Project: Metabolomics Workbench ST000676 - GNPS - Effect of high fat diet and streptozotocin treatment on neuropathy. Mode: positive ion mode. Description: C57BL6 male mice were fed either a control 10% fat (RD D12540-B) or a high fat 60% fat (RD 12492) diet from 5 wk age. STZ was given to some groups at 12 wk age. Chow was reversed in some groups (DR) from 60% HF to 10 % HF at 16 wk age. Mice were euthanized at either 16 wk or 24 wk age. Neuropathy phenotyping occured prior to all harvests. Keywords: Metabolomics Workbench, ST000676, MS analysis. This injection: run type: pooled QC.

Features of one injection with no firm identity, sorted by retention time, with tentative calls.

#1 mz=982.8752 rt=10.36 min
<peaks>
88.1130   31
102.1279   141
549.4875   10 C35H65O4+
575.5131   7
576.5018   9
577.5076   8
602.5264   9
604.5333   10
636.5883   7 C40H78NO4+
637.6066   9
823.7213   8 C54H95O5+ (C9H21NO lost)
848.7607   23 C57H100O4+•
880.7614   11
881.7167   15
881.7457   13
881.7766   7
922.7285   8
947.7756   8
965.8187   7
982.8755   1000 C63H116NO6+ precursor
</peaks>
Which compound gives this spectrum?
Ion formula probably C63H116NO6+.

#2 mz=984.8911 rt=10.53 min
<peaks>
88.1124   60
102.1281   133
589.5118   13
603.5247   7
604.5425   7
883.7742   5 C57H103O6+ (C6H15N lost)
981.7228   6
984.8924   1000 C63H118NO6+ precursor
</peaks>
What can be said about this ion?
Ion formula probably C63H118NO6+. Class: Glycerolipids.

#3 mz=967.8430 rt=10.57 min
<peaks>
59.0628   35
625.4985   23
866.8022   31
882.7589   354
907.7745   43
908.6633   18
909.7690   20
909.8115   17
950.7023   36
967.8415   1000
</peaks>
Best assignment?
The ion is C61H111N2O6+. This ion alone may not settle the call.

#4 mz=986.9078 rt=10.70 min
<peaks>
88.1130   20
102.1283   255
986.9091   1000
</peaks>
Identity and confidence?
Ion formula probably C63H120NO6+. Class: Glycerolipids.

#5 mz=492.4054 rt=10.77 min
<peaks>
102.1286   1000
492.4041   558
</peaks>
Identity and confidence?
Ion formula probably C30H54NO4+. A better scan would help confirm this.

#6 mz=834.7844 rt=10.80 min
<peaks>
184.0703   56
535.5108   148 C35H67O3+
537.5252   892 C35H69O3+
561.5117   551 C36H67NO3+•
563.5311   158
575.4998   233
577.5148   149 C37H69O4+
577.5410   50
817.7501   75
817.7718   71
834.7862   1000 C53H104NO5+ precursor
</peaks>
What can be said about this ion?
Ion formula probably C53H104NO5+. A better scan would help confirm this.

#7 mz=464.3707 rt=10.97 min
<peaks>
74.0972   715 C4H12N+
88.1158   30
149.0249   61
207.0293   61
223.0597   42
257.2645   45
341.0305   131
343.0097   79
377.2301   55
429.3184   44
431.0851   177
447.1010   90
464.3761   1000 C28H50NO4+ precursor
</peaks>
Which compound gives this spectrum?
Ion formula probably C28H50NO4+. A better scan would help confirm this.

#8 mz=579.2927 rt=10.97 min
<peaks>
301.1406   1000 C16H22NaO4+
579.2878   188 C32H44NaO8+ precursor
</peaks>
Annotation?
Ion formula probably C32H44NaO8+. A better scan would help confirm this.

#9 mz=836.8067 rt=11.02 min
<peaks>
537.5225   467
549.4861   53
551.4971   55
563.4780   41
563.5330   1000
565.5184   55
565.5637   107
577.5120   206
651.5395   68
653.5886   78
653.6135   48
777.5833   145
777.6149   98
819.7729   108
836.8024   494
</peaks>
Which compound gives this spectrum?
The ion is C53H106NO5+. A better scan would help confirm this.

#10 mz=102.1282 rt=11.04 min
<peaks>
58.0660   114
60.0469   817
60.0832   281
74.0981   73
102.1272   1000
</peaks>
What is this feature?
Ion formula probably C6H16N+. May be an in-source fragment.

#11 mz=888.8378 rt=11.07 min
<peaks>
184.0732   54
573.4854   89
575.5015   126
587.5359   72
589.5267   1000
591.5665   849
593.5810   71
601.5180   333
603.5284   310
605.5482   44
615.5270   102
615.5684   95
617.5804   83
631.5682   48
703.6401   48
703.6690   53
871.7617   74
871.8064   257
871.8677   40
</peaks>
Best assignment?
The ion is C57H110NO5+. A better scan would help confirm this.

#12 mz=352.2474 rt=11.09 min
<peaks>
74.0969   1000 C4H12N+
352.2468   328 C20H34NO4+ precursor
</peaks>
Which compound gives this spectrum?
The ion is C20H34NO4+. A better scan would help confirm this.

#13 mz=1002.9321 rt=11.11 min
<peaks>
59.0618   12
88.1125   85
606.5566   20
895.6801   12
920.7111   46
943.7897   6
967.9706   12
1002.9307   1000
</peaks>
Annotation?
Ion formula probably C64H122NO6+. The selected precursor is its M+2 isotope peak.

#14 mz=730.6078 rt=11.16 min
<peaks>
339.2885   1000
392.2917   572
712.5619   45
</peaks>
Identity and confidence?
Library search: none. Tentative formulas, best first: C42H85NO6P+ 0.75. Top candidate: [M+H]+ of C42H84NO6P. If C42H85NO6P+: peaks explained: 392.2917 C20H43NO4P+, 339.2885 C21H39O3+.

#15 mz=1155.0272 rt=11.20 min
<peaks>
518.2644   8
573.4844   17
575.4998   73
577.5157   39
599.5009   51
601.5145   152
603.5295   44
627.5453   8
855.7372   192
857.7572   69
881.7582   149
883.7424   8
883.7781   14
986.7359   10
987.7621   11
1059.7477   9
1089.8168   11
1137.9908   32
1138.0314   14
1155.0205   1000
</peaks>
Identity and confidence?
The ion is C73H136NO8+.

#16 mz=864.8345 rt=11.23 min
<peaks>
549.4895   65
563.5366   126 C37H71O3+
565.5563   828 C37H73O3+
577.5178   266
579.5272   54
591.5709   1000 C39H75O3+
593.5903   153
619.6131   43
782.5588   74
847.8152   190 C55H107O5+ (NH3 lost)
</peaks>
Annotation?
Ion formula probably C55H110NO5+.

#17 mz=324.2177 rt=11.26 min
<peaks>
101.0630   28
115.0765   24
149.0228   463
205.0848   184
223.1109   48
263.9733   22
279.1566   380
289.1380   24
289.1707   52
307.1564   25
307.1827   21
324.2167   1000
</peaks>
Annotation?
Ion formula probably C18H30NO4+. A better scan would help confirm this.

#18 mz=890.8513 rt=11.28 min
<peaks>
575.5052   203
577.5174   77 C37H69O4+
589.5370   135
591.5477   917
593.5831   1000 C39H77O3+
603.5348   276
617.5856   628 C41H77O3+
619.6052   135 C41H79O3+
803.5336   49
803.5753   53
873.8088   72
873.8395   104
</peaks>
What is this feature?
Ion formula probably C57H112NO5+.

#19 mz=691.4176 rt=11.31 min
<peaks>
301.1395   321 C16H22NaO4+
413.2654   1000 C24H38NaO4+
691.4114   390 C40H60NaO8+ precursor
</peaks>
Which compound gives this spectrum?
Ion formula probably C40H60NaO8+.
